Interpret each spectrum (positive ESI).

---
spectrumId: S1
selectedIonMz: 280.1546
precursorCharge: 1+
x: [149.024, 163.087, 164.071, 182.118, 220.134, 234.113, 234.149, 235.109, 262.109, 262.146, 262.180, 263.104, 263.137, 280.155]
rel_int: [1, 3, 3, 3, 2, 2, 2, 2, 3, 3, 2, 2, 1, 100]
label: ["C8H5O3+", null, "C9H10NO2+", "C10H16NO2+ (loss of C5H6O2)", "C13H18NO2+ (loss of C2H4O2)", "C13H16NO3+ (loss of C2H6O)", "C14H20NO2+ (loss of CH2O2)", null, null, null, null, null, null, "precursor"]
Result: Tentative composition C15H22NO4+. It comes off at 1.7 min.

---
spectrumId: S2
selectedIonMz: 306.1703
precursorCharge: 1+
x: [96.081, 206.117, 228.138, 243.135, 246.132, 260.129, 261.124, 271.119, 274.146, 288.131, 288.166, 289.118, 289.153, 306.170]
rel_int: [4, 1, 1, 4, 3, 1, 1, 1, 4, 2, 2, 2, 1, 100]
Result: Tentative composition C17H24NO4+. It comes off at 1.7 min.

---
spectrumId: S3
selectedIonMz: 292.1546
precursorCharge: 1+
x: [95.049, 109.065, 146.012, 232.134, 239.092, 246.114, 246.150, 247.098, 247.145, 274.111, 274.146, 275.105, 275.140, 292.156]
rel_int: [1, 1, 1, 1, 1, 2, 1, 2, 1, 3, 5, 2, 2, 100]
label: ["C6H7O+", "C7H9O+", null, "C14H18NO2+ (loss of C2H4O2)", null, null, "C15H20NO2+ (loss of CH2O2)", null, null, null, null, null, null, "precursor"]
Result: Tentative composition C16H22NO4+. It comes off at 1.7 min.
Chance of each structure for C16H21NO4 [M+H]+: 4-cyano-4-(3,4-dimethoxyphenyl)-5-methylhexanoic acid, COc1ccc(C(C#N)(CCC(=O)O)C(C)C)cc1OC: 0.18 | Cc1cc(C(=O)O)c2c(c1)c(C(C)O)c(C)n2CCCO: 0.04 | none of these: 0.78

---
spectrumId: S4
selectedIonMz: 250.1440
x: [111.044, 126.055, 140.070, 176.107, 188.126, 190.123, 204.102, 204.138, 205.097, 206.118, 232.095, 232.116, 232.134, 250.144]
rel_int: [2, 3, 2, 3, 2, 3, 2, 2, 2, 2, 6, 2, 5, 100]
label: ["C6H7O2+", "C6H8NO2+", "C7H10NO2+", "C11H14NO+ (loss of C3H6O2)", null, "C12H16NO+ (loss of C2H4O2)", "C12H14NO2+ (loss of C2H6O)", null, null, "C12H16NO2+ (loss of C2H4O)", null, null, "C14H18NO2+ (loss of H2O)", "precursor"]
Result: The ion is C14H20NO3+. It comes off at 1.7 min.

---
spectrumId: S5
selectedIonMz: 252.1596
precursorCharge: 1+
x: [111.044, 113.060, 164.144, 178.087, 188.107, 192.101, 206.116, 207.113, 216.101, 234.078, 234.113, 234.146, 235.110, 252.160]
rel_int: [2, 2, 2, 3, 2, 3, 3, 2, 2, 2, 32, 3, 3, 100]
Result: Tentative composition C14H22NO3+. It comes off at 1.8 min.

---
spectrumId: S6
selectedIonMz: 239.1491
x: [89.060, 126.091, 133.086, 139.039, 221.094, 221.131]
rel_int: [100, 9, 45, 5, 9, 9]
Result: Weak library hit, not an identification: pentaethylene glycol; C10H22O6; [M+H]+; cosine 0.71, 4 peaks. Tentative formulas, best first: C10H23O6+ (score 0.45, explains 46%). Fragments with one fitting formula: 133.086 C6H13O3+, 126.091 C7H12NO+, 89.060 C4H9O2+. Often a marker: 133.086 (polyethylene glycol unit), 89.060 (polyethylene glycol unit); isomers are possible. It comes off at 1.8 min.

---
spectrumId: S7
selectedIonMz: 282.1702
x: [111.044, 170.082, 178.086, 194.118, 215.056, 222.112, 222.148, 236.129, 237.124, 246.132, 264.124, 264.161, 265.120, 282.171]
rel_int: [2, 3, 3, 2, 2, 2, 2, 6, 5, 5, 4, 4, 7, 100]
label: ["C6H7O2+", "C8H12NO3+", "C10H12NO2+", "C11H16NO2+ (loss of C4H8O2)", null, "C12H16NO3+ (loss of C3H8O)", "C13H20NO2+ (loss of C2H4O2)", "C13H18NO3+ (loss of C2H6O)", null, null, null, null, null, "precursor"]
Result: C15H24NO4+; most likely C15H23NO4 as [M+H]+. No structure assigned. It comes off at 1.8 min.

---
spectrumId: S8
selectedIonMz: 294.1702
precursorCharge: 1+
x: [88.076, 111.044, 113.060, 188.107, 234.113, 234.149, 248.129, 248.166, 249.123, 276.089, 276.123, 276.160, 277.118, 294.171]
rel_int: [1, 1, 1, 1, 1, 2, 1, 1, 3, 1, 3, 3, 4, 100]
label: ["C4H10NO+", "C6H7O2+", "C6H9O2+", "C12H14NO+", "C13H16NO3+ (loss of C3H8O)", "C14H20NO2+ (loss of C2H4O2)", "C14H18NO3+ (loss of C2H6O)", null, null, null, null, "C16H22NO3+ (loss of H2O)", null, "precursor"]
Result: Tentative composition C16H24NO4+. It comes off at 1.8 min.

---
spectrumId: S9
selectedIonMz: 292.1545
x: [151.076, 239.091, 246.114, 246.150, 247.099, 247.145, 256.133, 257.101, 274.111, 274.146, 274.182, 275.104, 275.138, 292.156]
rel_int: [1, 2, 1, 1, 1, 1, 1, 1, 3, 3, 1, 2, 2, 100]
label: ["C9H11O2+", null, "C14H16NO3+ (loss of C2H6O)", "C15H20NO2+ (loss of CH2O2)", null, null, "C16H18NO2+ (loss of 2 H2O)", null, null, null, null, null, null, "precursor"]
Result: Tentative composition C16H22NO4+. It comes off at 1.8 min.

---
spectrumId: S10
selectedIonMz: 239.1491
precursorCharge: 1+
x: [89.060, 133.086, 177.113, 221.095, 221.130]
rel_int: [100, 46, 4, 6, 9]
label: ["C4H9O2+ (*CCOCCO)", "C6H13O3+ (*CCOCCOCCO)", "C8H17O4+ (*CCOCCOCCOCCO)", null, null]
Result: Likely pentaethylene glycol, OCCOCCOCCOCCOCCO (C10H22O6, [M+H]+). Class: Organooxygen compounds. It comes off at 1.9 min.
Chance of each structure for C10H22O6 [M+H]+: pentaethylene glycol, OCCOCCOCCOCCOCCO: 0.77 | none of these: 0.23

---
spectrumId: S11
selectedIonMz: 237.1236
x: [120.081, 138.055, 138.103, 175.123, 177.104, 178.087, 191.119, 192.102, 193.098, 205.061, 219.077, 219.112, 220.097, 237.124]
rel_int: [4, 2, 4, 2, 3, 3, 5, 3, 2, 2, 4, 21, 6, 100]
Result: The ion is C12H17N2O3+. It comes off at 1.9 min.

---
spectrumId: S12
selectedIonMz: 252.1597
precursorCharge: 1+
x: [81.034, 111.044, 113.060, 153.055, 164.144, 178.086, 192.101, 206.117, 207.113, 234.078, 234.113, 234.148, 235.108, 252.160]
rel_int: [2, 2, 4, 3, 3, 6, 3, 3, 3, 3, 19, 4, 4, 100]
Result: Tentative composition C14H22NO3+. It comes off at 1.9 min.

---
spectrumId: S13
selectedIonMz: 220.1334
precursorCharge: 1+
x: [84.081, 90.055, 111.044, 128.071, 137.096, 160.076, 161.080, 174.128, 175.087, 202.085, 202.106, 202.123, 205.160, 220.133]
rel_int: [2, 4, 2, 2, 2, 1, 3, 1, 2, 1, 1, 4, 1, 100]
label: ["C5H10N+", "C3H8NO2+", "C6H7O2+", "C6H10NO2+ (loss of C7H8)", "C9H13O+ (loss of C4H5NO)", "C10H10NO+ (loss of C3H8O)", null, "C12H16N+ (loss of CH2O2)", null, null, null, "C13H16NO+ (loss of H2O)", null, "precursor"]
Result: C13H18NO2+; most likely C13H17NO2 as [M+H]+. No structure assigned. It comes off at 1.9 min.

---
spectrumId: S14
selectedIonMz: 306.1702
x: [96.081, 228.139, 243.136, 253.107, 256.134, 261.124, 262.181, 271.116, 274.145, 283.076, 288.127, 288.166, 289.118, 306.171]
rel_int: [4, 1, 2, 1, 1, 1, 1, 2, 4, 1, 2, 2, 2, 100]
label: ["C6H10N+", "C15H18NO+ (loss of C2H6O3)", null, null, "C16H18NO2+ (loss of CH6O2)", null, "C16H24NO2+ (loss of CO2)", null, "C16H20NO3+ (loss of CH4O)", null, null, null, null, "precursor"]
Result: C17H24NO4+; most likely C17H23NO4 as [M+H]+. No structure assigned. It comes off at 1.9 min.
Chance of each structure for C17H23NO4 [M+H]+: COC1CC=C2CCN3CCCC4(O)COC(=O)C=C4C23C1: 0.18 | none of these: 0.82

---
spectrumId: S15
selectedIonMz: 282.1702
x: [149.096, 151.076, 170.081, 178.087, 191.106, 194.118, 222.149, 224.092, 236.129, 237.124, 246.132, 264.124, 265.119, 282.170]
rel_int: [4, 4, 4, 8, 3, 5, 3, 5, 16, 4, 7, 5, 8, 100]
label: ["C10H13O+", "C9H11O2+", "C8H12NO3+", "C10H12NO2+", "C12H15O2+ (loss of C3H9NO2)", "C11H16NO2+ (loss of C4H8O2)", "C13H20NO2+ (loss of C2H4O2)", "C11H14NO4+ (loss of C4H10)", "C13H18NO3+ (loss of C2H6O)", null, null, null, null, "precursor"]
Result: C15H24NO4+; most likely C15H23NO4 as [M+H]+. No structure assigned. It comes off at 1.9 min.

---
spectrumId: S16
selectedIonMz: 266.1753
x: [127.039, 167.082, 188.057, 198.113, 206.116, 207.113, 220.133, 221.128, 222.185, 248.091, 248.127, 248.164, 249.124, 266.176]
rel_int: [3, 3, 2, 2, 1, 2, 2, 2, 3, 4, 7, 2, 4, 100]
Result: The ion is C15H24NO3+. This scan alone may not settle the call. It comes off at 1.9 min.

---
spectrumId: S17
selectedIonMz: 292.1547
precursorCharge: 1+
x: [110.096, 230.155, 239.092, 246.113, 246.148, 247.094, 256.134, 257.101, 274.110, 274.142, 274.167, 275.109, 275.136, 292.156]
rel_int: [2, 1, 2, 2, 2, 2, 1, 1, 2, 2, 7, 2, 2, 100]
label: ["C7H12N+", "C15H20NO+ (loss of CH2O3)", null, "C14H16NO3+ (loss of C2H6O)", null, null, "C16H18NO2+ (loss of 2 H2O)", null, null, null, null, null, null, "precursor"]
Result: C16H22NO4+; most likely C16H21NO4 as [M+H]+. No structure assigned. It comes off at 1.9 min.
Chance of each structure for C16H21NO4 [M+H]+: 4-cyano-4-(3,4-dimethoxyphenyl)-5-methylhexanoic acid, COc1ccc(C(C#N)(CCC(=O)O)C(C)C)cc1OC: 0.15 | none of these: 0.85

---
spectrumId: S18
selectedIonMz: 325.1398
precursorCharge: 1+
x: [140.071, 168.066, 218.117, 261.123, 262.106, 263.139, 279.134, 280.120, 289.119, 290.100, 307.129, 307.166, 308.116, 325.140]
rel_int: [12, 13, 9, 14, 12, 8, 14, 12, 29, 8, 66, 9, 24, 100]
label: ["C7H10NO2+", "C8H10NO3+", "C13H16NO2+", "C14H17N2O3+ (loss of CH2O2 + H2O)", null, "C14H19N2O3+ (loss of CH2O3)", "C14H19N2O4+ (loss of CH2O2)", null, "C15H17N2O4+ (loss of 2 H2O)", null, "C15H19N2O5+ (loss of H2O)", null, null, "precursor"]
Result: C15H21N2O6+; most likely C15H20N2O6 as [M+H]+. No structure assigned. It comes off at 2.0 min.

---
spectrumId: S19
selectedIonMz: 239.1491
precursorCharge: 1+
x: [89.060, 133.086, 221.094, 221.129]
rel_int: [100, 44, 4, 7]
label: ["C4H9O2+ (*CCOCCO)", "C6H13O3+ (*CCOCCOCCO)", null, null]
Result: Likely pentaethylene glycol, OCCOCCOCCOCCOCCO (C10H22O6, [M+H]+). Class: Organooxygen compounds. It comes off at 2.0 min.
Chance of each structure for C10H22O6 [M+H]+: pentaethylene glycol, OCCOCCOCCOCCOCCO: 0.78 | none of these: 0.22

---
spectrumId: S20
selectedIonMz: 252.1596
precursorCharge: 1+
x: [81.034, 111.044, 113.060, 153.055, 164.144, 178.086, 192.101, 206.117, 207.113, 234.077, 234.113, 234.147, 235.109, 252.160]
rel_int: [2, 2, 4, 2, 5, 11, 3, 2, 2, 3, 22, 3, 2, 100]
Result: Tentative composition C14H22NO3+. It comes off at 2.0 min.

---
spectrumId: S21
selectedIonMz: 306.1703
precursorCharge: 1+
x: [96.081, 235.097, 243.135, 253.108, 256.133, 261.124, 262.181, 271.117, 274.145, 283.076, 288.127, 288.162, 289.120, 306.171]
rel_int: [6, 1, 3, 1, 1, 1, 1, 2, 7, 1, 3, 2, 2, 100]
label: ["C6H10N+", "C13H15O4+ (loss of C4H9N)", null, null, "C16H18NO2+ (loss of CH6O2)", null, "C16H24NO2+ (loss of CO2)", null, "C16H20NO3+ (loss of CH4O)", null, null, null, null, "precursor"]
Result: C17H24NO4+; most likely C17H23NO4 as [M+H]+. No structure assigned. It comes off at 2.0 min.
Chance of each structure for C17H23NO4 [M+H]+: COC1CC=C2CCN3CCCC4(O)COC(=O)C=C4C23C1: 0.18 | none of these: 0.82

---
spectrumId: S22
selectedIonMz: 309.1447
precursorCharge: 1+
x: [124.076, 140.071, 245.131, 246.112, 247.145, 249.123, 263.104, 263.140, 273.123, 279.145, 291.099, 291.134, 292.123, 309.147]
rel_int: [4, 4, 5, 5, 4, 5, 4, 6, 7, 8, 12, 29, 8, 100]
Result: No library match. No confident formula. Precursor loses H2O to 291.134, 2 H2O to 273.123, CH2O2 to 263.140, C2H4O2 to 249.123. Fragments with one fitting formula: 140.071 C7H10NO2+, 124.076 C7H10NO+. It comes off at 2.0 min.

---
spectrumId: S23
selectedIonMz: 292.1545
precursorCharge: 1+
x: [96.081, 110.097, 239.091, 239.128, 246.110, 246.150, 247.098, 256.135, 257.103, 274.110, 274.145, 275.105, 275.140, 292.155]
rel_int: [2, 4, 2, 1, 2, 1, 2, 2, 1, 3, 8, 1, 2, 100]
label: ["C6H10N+", "C7H12N+", null, "C13H19O4+ (loss of C3H3N)", null, "C15H20NO2+ (loss of CH2O2)", null, null, null, null, "C16H20NO3+ (loss of H2O)", null, null, "precursor"]
Result: C16H22NO4+; most likely C16H21NO4 as [M+H]+. No structure assigned. It comes off at 2.0 min.

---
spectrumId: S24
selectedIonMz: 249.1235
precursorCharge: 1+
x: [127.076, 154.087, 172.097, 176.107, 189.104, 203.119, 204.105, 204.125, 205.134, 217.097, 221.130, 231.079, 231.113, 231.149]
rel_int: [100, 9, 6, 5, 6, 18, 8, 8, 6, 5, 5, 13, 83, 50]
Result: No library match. No confident formula. Precursor loses H2O to 231.113, CH2O2 to 203.119. Fragments with one fitting formula: 154.087 C8H12NO2+, 127.076 C7H11O2+. It comes off at 2.1 min.

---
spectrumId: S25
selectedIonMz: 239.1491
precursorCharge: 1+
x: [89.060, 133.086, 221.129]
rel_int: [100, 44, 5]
label: ["C4H9O2+ (*CCOCCO)", "C6H13O3+ (*CCOCCOCCO)", null]
Result: Likely pentaethylene glycol, OCCOCCOCCOCCOCCO (C10H22O6, [M+H]+). Class: Organooxygen compounds. It comes off at 2.1 min.
Chance of each structure for C10H22O6 [M+H]+: pentaethylene glycol, OCCOCCOCCOCCOCCO: 0.90 | none of these: 0.10

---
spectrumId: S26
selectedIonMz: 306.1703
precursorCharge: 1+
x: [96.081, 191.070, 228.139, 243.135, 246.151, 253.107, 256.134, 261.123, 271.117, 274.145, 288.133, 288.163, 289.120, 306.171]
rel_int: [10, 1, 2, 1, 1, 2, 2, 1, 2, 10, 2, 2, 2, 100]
label: ["C6H10N+", "C11H11O3+", "C15H18NO+ (loss of C2H6O3)", null, null, null, "C16H18NO2+ (loss of CH6O2)", null, null, "C16H20NO3+ (loss of CH4O)", null, null, null, "precursor"]
Result: Tentatively COC1CC=C2CCN3CCCC4(O)COC(=O)C=C4C23C1 or a related isomer (C17H23NO4, [M+H]+). It comes off at 2.1 min.
Chance of each structure for C17H23NO4 [M+H]+: COC1CC=C2CCN3CCCC4(O)COC(=O)C=C4C23C1: 0.19 | none of these: 0.81

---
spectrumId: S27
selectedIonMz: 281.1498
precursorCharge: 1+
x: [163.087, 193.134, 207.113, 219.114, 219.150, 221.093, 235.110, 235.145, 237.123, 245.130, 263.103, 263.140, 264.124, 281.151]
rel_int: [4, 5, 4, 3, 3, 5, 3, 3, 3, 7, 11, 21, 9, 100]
label: ["C9H11N2O+", "C11H17N2O+ (loss of C3H4O3)", "C11H15N2O2+ (loss of C3H6O2)", null, "C13H19N2O+ (loss of CH2O3)", "C11H13N2O3+ (loss of C3H8O)", null, "C13H19N2O2+ (loss of CH2O2)", "C12H17N2O3+ (loss of C2H4O)", null, null, "C14H19N2O3+ (loss of H2O)", "C14H18NO4+ (loss of NH3)", "precursor"]
Result: Tentative composition C14H21N2O4+. It comes off at 2.1 min.

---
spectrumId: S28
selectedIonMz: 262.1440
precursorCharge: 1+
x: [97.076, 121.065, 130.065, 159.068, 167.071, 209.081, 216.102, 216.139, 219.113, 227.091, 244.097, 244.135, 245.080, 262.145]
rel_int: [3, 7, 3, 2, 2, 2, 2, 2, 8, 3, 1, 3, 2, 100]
label: [null, "C8H9O+", "C9H8N+", "C10H9NO+•", "C9H11O3+ (loss of C6H9N)", null, "C13H14NO2+ (loss of C2H6O)", "C14H18NO+ (loss of CH2O2)", null, null, null, null, null, "precursor"]
Result: Tentative composition C15H20NO3+. It comes off at 2.1 min.

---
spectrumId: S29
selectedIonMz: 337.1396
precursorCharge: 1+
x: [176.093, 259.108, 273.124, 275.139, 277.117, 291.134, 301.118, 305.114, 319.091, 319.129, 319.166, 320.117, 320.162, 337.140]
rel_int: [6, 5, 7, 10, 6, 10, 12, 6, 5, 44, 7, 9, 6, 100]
label: ["C7H14NO4+", "C14H15N2O3+ (loss of C2H6O3)", "C15H17N2O3+ (loss of CH2O2 + H2O)", "C15H19N2O3+ (loss of CH2O3)", null, "C15H19N2O4+ (loss of CH2O2)", "C16H17N2O4+ (loss of 2 H2O)", "C15H17N2O5+ (loss of CH4O)", null, "C16H19N2O5+ (loss of H2O)", null, null, null, "precursor"]
Result: C16H21N2O6+; most likely C16H20N2O6 as [M+H]+. No structure assigned. It comes off at 2.2 min.

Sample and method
Source given for the study: Ocean Environmental Samples
Instrument: Q Exactive
Run details: method: Q Exactive
Title: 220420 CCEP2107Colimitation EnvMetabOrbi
